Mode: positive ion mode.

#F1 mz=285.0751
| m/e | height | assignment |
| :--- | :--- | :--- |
| 69.070 | 475 |  |
| 81.070 | 421 |  |
| 91.054 | 356 | C7H7+ |
| 95.085 | 400 |  |
| 197.059 | 464 | C13H9O2+ |
| 229.086 | 430 | C14H13O3+ |
| 242.057 | 1134 | C14H10O4+• |
| 261.894 | 379 |  |
| 270.052 | 2455 | C15H10O5+• |
| 285.075 | 10000 | C16H13O5+ (precursor) |
Call: Likely Glycitein, COc1cc2c(=O)c(-c3ccc(O)cc3)coc2cc1O (C16H12O5, [M+H]+). Class: Isoflavonoids. Elutes at 314 s.
Chance of each structure for C16H12O5 [M+H]+: Glycitein, COc1cc2c(=O)c(-c3ccc(O)cc3)coc2cc1O (0.81); not listed (0.19)

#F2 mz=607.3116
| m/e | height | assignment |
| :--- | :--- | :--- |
| 96.081 | 460 | C6H10N+ |
| 120.080 | 566 | C8H10N+ |
| 124.076 | 2354 | C7H10NO+ |
| 136.075 | 290 |  |
| 138.091 | 778 | C8H12NO+ |
| 164.070 | 638 | C9H10NO2+ |
| 180.102 | 10000 | C10H14NO2+ |
| 303.170 | 4082 | C17H23N2O3+ |
| 482.226 | 423 |  |
| 549.160 | 366 |  |
Call: Ion C33H43N4O7+, likely [M+H]+ of C33H42N4O7; structure open. Elutes at 312 s.

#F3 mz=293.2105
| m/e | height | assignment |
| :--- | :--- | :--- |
| 55.054 | 1825 | C4H7+ |
| 67.054 | 2294 | C5H7+ |
| 79.054 | 1917 | C6H7+ |
| 81.070 | 1969 | C6H9+ |
| 93.070 | 2228 | C7H9+ |
| 108.081 | 7266 |  |
| 150.091 | 1791 |  |
| 168.102 | 10000 |  |
| 275.199 | 2695 |  |
| 293.211 | 3418 | C18H29O3+ (precursor) |
Call: Ion formula C18H29O3+; adduct and structure open. Elutes at 312 s.

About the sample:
Organism or sample type: Mus musculus
Instrument: Q Exactive
Sample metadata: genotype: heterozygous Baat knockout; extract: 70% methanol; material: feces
Data set: BAAT knockout mouse metabolome
Tags: Mouse, bile acid, BAAT
Accession: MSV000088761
